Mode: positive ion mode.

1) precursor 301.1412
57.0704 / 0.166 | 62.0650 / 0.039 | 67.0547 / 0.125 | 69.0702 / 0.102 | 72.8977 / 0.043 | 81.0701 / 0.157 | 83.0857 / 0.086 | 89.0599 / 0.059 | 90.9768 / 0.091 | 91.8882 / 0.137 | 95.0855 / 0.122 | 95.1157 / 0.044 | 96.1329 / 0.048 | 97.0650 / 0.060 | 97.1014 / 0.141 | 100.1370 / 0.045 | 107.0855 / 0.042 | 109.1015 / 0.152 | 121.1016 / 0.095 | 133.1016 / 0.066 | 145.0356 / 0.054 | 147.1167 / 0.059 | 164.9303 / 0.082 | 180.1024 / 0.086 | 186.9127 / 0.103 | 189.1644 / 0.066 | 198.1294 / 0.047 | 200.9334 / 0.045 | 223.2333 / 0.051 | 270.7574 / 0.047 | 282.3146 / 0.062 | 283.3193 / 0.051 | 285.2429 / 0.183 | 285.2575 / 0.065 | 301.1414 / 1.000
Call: Best ion formula, uncertain: C16H22NaO4+. RT = 348 s.
Fragment ions: 301.1414 = precursor; 189.1644 = C14H21+; 147.1167 = C11H15+; 133.1016 = C10H13+; 121.1016 = C9H13+; 109.1015 = C8H13+; 107.0855 = C8H11+; 97.1014 = C7H13+; 97.0650 = C6H9O+; 95.0855 = C7H11+; 83.0857 = C6H11+; 81.0701 = C6H9+; 69.0702 = C5H9+; 67.0547 = C5H7+; 57.0704 = C4H9+

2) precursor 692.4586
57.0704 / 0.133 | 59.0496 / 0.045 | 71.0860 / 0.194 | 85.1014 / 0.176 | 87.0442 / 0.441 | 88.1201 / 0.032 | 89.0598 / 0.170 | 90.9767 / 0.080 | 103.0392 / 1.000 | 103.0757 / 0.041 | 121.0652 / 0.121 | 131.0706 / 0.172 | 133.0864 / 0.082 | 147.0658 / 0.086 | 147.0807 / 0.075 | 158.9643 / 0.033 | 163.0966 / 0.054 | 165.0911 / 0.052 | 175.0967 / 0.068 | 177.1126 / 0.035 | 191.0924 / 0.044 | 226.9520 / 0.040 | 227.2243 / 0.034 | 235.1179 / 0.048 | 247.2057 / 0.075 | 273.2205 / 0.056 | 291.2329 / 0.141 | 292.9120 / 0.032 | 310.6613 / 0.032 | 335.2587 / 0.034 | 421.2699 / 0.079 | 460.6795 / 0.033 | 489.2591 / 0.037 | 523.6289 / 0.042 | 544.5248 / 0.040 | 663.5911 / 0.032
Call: [M+NH4]+ of C35H62O12; a weak lead is CCCCCCCCCc1ccc(OCCOCCOCCOCCOCCOCCOCCOCCOCCOCC(=O)O)cc1 or something close to it. RT = 347 s.
Possible structures for C35H62O12 [M+NH4]+ (probability): CCCCCCCCCc1ccc(OCCOCCOCCOCCOCCOCCOCCOCCOCCOCC(=O)O)cc1, p=42%; CCC(C)CCC(CC)c1ccc(OCCOCCOCCOCCOCCOCCOCCOCCOCCOCC(=O)O)cc1, p=6%; other, p=52%
Fragment ions: 291.2329 = C19H31O2+; 247.2057 = C17H27O+; 235.1179 = C10H19O6+; 191.0924 = C8H15O5+; 175.0967 = C8H15O4+; 165.0911 = C10H13O2+; 163.0966 = C7H15O4+; 147.0807 = C10H11O+; 147.0658 = C6H11O4+; 133.0864 = C6H13O3+; 131.0706 = C6H11O3+; 121.0652 = C8H9O+; 103.0757 = C5H11O2+; 103.0392 = C4H7O3+; 89.0598 = C4H9O2+; 87.0442 = C4H7O2+; 85.1014 = C6H13+; 71.0860 = C5H11+; 59.0496 = C3H7O+; 57.0704 = C4H9+

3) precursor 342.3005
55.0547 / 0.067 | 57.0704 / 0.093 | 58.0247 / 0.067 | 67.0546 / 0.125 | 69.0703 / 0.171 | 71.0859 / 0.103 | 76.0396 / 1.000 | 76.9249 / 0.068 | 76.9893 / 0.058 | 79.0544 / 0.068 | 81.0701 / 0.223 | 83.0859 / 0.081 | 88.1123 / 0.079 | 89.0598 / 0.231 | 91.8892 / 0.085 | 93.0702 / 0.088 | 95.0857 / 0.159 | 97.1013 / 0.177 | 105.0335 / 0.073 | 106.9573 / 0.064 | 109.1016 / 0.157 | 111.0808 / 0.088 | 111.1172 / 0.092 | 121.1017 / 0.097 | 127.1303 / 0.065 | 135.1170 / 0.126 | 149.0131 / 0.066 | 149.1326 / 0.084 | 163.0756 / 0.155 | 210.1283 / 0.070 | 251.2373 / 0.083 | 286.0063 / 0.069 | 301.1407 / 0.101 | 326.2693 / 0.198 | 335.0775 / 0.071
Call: Likely N-octadecanoyl-glycine, CCCCCCCCCCCCCCCCCC(=O)NCC(=O)O or a close isomer (C20H39NO3, [M+H]+). RT = 350 s.
Possible structures for C20H39NO3 [M+H]+ (probability): N-octadecanoyl-glycine, CCCCCCCCCCCCCCCCCC(=O)NCC(=O)O, p=46%; other, p=54%
Fragment ions: 326.2693 = C19H36NO3+ (CH4 lost); 251.2373 = C17H31O+ (C3H9NO2 lost); 149.1326 = C11H17+; 135.1170 = C10H15+; 121.1017 = C9H13+; 111.1172 = C8H15+; 111.0808 = C7H11O+; 109.1016 = C8H13+; 105.0335 = C7H5O+; 97.1013 = C7H13+; 95.0857 = C7H11+; 93.0702 = C7H9+; 88.1123 = C5H14N+; 83.0859 = C6H11+; 81.0701 = C6H9+; 79.0544 = C6H7+; 76.0396 = C2H6NO2+; 71.0859 = C5H11+; 69.0703 = C5H9+; 67.0546 = C5H7+; 57.0704 = C4H9+; 55.0547 = C4H7+

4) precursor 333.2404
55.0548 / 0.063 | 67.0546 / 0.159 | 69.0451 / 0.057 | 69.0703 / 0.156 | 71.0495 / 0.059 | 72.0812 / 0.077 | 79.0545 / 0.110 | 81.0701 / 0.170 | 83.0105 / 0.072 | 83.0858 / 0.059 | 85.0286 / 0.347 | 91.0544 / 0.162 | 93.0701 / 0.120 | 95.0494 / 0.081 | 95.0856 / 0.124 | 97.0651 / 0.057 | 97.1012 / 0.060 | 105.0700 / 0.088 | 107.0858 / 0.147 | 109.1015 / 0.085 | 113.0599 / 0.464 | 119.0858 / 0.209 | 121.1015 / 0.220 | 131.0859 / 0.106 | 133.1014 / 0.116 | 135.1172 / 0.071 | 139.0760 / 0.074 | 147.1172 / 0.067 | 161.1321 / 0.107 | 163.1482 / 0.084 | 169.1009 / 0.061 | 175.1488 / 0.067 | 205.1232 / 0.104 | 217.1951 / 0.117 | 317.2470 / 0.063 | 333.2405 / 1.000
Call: Likely formula C19H34O3 ([M+Na]+, ion C19H34NaO3+). RT = 348 s.
Fragment ions: 333.2405 = precursor; 217.1951 = C16H25+; 175.1488 = C13H19+; 163.1482 = C12H19+; 161.1321 = C12H17+; 147.1172 = C11H15+; 139.0760 = C8H11O2+; 135.1172 = C10H15+; 133.1014 = C10H13+; 131.0859 = C10H11+; 121.1015 = C9H13+; 119.0858 = C9H11+; 113.0599 = C6H9O2+; 109.1015 = C8H13+; 107.0858 = C8H11+; 105.0700 = C8H9+; 97.1012 = C7H13+; 97.0651 = C6H9O+; 95.0856 = C7H11+; 95.0494 = C6H7O+; 93.0701 = C7H9+; 91.0544 = C7H7+; 85.0286 = C4H5O2+; 83.0858 = C6H11+; 83.0105 = C2H4NaO2+; 81.0701 = C6H9+; 79.0545 = C6H7+; 71.0495 = C4H7O+; 69.0703 = C5H9+; 67.0546 = C5H7+; 55.0548 = C4H7+

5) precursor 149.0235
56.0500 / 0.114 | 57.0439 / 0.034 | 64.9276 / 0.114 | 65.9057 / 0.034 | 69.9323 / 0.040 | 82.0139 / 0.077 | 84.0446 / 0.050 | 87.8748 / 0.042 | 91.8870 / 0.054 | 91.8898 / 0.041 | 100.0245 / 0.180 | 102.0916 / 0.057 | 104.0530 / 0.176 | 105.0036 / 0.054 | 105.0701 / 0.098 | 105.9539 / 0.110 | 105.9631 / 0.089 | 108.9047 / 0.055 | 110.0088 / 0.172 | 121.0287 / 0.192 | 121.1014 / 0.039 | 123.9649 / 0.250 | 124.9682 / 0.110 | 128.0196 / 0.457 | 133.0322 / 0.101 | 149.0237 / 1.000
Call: The ion is C8H5O3+. A better scan would help confirm this. Much of the strong signal is not assigned to this ion. RT = 349 s

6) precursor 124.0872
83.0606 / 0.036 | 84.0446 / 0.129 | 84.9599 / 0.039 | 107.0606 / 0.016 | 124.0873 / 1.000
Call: Best ion formula, uncertain: C6H10N3+. RT = 347 s

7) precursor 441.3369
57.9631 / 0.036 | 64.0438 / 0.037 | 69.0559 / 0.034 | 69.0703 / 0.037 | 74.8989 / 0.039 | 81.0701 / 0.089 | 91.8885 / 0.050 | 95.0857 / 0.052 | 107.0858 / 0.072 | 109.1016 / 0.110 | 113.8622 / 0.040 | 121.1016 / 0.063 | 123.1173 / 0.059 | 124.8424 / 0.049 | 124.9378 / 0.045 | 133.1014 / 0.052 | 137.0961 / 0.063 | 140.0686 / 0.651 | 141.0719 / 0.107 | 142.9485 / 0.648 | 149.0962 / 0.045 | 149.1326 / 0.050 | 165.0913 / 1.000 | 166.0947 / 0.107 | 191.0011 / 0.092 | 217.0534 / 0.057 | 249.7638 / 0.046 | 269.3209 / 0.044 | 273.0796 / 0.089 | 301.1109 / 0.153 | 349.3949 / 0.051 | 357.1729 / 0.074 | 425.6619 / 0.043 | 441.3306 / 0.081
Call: Best ion formula, uncertain: C29H45O3+. The call may need more than this one scan. Much of the strong signal is not assigned to this ion. RT = 354 s

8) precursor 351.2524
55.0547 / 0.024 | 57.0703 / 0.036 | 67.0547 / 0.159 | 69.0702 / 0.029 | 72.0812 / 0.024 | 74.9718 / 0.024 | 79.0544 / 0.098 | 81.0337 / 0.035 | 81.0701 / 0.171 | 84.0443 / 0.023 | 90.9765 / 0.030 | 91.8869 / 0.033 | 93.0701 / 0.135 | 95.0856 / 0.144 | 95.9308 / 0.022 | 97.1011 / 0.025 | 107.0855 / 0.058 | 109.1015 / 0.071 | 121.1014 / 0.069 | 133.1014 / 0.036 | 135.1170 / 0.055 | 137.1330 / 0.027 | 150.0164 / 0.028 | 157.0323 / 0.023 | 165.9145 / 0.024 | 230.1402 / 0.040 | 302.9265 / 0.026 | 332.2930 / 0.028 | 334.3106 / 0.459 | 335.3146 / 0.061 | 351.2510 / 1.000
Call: Best ion formula, uncertain: C19H36NaO4+. RT = 350 s.
Fragment ions: 351.2510 = precursor; 137.1330 = C10H17+; 135.1170 = C10H15+; 133.1014 = C10H13+; 121.1014 = C9H13+; 109.1015 = C8H13+; 107.0855 = C8H11+; 97.1011 = C7H13+; 95.0856 = C7H11+; 93.0701 = C7H9+; 81.0701 = C6H9+; 81.0337 = C5H5O+; 79.0544 = C6H7+; 69.0702 = C5H9+; 67.0547 = C5H7+; 57.0703 = C4H9+; 55.0547 = C4H7+

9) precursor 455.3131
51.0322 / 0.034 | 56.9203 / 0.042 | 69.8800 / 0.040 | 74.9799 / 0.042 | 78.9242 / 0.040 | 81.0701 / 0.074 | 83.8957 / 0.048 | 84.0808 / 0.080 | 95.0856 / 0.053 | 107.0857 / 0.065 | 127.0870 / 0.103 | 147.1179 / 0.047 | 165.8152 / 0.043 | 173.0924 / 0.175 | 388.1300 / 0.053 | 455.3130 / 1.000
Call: By mass alone: 173.0924 C7H13N2O3+, 127.0870 C6H11N2O+, 107.0857 C8H11+, 95.0856 C7H11+, 84.0808 C5H10N+, 81.0701 C6H9+. Often a marker: 84.0808 (lysine or pipecolate immonium); isomers are possible. No confident formula. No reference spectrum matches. RT = 349 s

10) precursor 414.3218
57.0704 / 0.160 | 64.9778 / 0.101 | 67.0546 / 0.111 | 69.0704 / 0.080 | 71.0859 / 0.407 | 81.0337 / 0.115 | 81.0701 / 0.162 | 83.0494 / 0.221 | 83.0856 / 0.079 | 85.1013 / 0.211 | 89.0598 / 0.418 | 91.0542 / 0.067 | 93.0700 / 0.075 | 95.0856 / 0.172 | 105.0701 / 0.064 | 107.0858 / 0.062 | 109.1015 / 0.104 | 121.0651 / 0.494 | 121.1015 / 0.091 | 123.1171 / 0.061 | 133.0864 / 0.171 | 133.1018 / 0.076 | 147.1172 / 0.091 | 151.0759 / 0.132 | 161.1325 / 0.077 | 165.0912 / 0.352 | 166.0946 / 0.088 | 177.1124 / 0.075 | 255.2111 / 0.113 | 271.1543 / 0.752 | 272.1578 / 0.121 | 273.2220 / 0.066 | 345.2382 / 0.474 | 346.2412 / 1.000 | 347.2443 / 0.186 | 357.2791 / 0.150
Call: Likely formula C23H40O5 ([M+NH4]+, ion C23H44NO5+). RT = 352 s.
Possible structures for C23H40O5 [M+NH4]+ (probability): nonoxynol 4, CCCCCCCCCc1ccc(OCCOCCOCCOCCO)cc1, p=6%; CCCCCCC(C)(C)c1ccc(OCCOCCOCCOCCO)cc1, p=4%; other, p=90%
Fragment ions: 271.1543 = C14H23O5+; 165.0912 = C10H13O2+; 161.1325 = C12H17+; 151.0759 = C9H11O2+; 147.1172 = C11H15+; 133.1018 = C10H13+; 123.1171 = C9H15+; 121.1015 = C9H13+; 121.0651 = C8H9O+; 109.1015 = C8H13+; 107.0858 = C8H11+; 105.0701 = C8H9+; 95.0856 = C7H11+; 93.0700 = C7H9+; 91.0542 = C7H7+; 85.1013 = C6H13+; 83.0856 = C6H11+; 83.0494 = C5H7O+; 81.0701 = C6H9+; 81.0337 = C5H5O+; 71.0859 = C5H11+; 69.0704 = C5H9+; 67.0546 = C5H7+; 57.0704 = C4H9+

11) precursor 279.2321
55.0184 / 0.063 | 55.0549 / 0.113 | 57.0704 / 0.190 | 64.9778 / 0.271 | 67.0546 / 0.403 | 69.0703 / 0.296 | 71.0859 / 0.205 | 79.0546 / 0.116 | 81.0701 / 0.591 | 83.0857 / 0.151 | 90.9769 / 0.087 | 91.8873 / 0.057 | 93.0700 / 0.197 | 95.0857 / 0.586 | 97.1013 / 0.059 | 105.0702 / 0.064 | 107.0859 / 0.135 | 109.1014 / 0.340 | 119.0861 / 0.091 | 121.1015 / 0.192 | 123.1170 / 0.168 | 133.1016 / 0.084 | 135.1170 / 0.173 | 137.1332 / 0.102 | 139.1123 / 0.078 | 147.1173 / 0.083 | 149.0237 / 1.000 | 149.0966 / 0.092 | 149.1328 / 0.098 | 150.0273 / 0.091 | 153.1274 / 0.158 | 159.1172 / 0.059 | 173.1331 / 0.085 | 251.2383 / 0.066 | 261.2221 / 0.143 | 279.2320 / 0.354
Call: The ion is C18H31O2+. Class: Fatty Acyls. RT = 351 s.
Fragment ions: 279.2320 = precursor; 261.2221 = C18H29O+ (H2O lost); 251.2383 = C17H31O+ (CO lost); 153.1274 = C10H17O+; 149.1328 = C11H17+; 149.0966 = C10H13O+; 147.1173 = C11H15+; 139.1123 = C9H15O+; 137.1332 = C10H17+; 135.1170 = C10H15+; 133.1016 = C10H13+; 123.1170 = C9H15+; 121.1015 = C9H13+; 119.0861 = C9H11+; 109.1014 = C8H13+; 107.0859 = C8H11+; 105.0702 = C8H9+; 97.1013 = C7H13+; 95.0857 = C7H11+; 93.0700 = C7H9+; 83.0857 = C6H11+; 81.0701 = C6H9+; 79.0546 = C6H7+; 71.0859 = C5H11+; 69.0703 = C5H9+; 67.0546 = C5H7+; 57.0704 = C4H9+; 55.0549 = C4H7+; 55.0184 = C3H3O+

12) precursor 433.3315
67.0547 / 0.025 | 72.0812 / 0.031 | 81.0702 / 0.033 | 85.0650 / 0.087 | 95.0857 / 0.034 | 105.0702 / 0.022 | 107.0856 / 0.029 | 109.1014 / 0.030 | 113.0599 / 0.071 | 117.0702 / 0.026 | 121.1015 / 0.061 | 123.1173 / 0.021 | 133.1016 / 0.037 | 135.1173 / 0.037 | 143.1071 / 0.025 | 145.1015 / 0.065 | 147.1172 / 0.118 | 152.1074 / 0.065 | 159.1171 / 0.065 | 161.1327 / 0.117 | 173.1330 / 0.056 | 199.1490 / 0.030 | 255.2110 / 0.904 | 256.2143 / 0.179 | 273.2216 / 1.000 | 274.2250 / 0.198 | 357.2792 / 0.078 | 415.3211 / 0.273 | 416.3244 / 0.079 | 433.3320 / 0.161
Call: [M+H]+ of C27H44O4; a weak lead is Barbourgenin, CC1C2C(CC3C4CCC5CC(O)CCC5(C)C4CCC32C)OC12CCC(CO)CO2 or something close to it. RT = 352 s.
Fragment ions: 433.3320 = precursor; 415.3211 = C27H43O3+ (H2O lost); 357.2792 = C24H37O2+ (C3H8O2 lost); 273.2216 = C19H29O+; 255.2110 = C19H27+; 173.1330 = C13H17+; 161.1327 = C12H17+; 159.1171 = C12H15+; 147.1172 = C11H15+; 145.1015 = C11H13+; 121.1015 = C9H13+; 113.0599 = C6H9O2+; 85.0650 = C5H9O+

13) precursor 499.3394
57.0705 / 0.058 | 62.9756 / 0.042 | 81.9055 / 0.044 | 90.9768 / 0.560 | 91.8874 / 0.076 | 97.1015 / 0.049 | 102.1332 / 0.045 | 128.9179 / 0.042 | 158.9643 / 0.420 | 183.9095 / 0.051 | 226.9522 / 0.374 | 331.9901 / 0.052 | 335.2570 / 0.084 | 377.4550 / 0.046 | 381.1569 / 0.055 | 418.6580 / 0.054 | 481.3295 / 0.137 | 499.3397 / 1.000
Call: Best ion formula, uncertain: C29H48NaO5+. A better scan would help confirm this. RT = 351 s

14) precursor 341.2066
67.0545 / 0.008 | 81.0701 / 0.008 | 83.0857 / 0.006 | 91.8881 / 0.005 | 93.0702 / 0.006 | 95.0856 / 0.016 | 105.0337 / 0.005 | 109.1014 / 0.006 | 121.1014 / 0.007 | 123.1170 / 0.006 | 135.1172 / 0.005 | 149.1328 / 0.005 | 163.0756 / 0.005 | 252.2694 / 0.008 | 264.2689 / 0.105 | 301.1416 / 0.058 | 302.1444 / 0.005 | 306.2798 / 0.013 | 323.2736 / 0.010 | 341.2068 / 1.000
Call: By mass alone: 135.1172 C10H15+, 123.1170 C9H15+, 121.1014 C9H13+, 109.1014 C8H13+, 95.0856 C7H11+, 93.0702 C7H9+, 83.0857 C6H11+, 81.0701 C6H9+, 67.0545 C5H7+. No confident formula. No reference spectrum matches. RT = 346 s

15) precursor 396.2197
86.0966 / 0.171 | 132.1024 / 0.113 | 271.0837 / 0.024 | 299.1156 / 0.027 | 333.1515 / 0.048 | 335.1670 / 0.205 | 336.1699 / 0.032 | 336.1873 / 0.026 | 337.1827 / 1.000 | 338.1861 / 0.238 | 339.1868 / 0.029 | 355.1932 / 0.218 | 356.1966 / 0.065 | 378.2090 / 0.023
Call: By mass alone: 132.1024 C6H14NO2+, 86.0966 C5H12N+. Often a marker: 86.0966 (leucine or isoleucine immonium); isomers are possible. Tentative formulas, best first: C21H34NO4S+, score 0.26. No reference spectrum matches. RT = 357 s

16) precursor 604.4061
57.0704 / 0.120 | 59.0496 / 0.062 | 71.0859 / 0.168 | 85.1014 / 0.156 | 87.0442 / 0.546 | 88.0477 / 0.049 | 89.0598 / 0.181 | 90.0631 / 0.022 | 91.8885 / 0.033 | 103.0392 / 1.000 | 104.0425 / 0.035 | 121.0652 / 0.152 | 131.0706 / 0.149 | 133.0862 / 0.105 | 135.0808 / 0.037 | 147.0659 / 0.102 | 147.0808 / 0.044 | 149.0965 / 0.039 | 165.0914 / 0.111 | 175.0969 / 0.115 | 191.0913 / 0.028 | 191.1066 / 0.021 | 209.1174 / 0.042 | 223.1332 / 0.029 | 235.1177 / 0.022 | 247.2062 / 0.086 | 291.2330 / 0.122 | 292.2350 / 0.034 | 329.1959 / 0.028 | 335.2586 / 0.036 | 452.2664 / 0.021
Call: [M+NH4]+ of C31H54O10; a weak lead is CCCCCCCCCc1ccc(OCCOCCOCCOCCOCCOCCOCCOCC(=O)O)cc1 or something close to it. Class: Phenol ethers. RT = 349 s.
Possible structures for C31H54O10 [M+NH4]+ (probability): CCCCCCCCCc1ccc(OCCOCCOCCOCCOCCOCCOCCOCC(=O)O)cc1, p=39%; CCC(C)CCC(CC)c1ccc(OCCOCCOCCOCCOCCOCCOCCOCC(=O)O)cc1, p=5%; CCCCCCC(C)(C)c1ccc(OCCOCCOCCOCCOCCOCCOCCOCC(=O)O)cc1 (in silico), p=3%; other, p=53%
Fragment ions: 291.2330 = C19H31O2+; 247.2062 = C17H27O+; 209.1174 = C12H17O3+; 175.0969 = C8H15O4+; 165.0914 = C10H13O2+; 147.0808 = C10H11O+; 147.0659 = C6H11O4+; 133.0862 = C6H13O3+; 131.0706 = C6H11O3+; 121.0652 = C8H9O+; 103.0392 = C4H7O3+; 89.0598 = C4H9O2+; 87.0442 = C4H7O2+; 85.1014 = C6H13+; 71.0859 = C5H11+; 59.0496 = C3H7O+; 57.0704 = C4H9+

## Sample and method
Sample origin: Homo sapiens
Instrument: Q Exactive
Extract: methanol-water (1:1)
Treatment: omnivore diet
Material form: aqueous
Material: feces
Method: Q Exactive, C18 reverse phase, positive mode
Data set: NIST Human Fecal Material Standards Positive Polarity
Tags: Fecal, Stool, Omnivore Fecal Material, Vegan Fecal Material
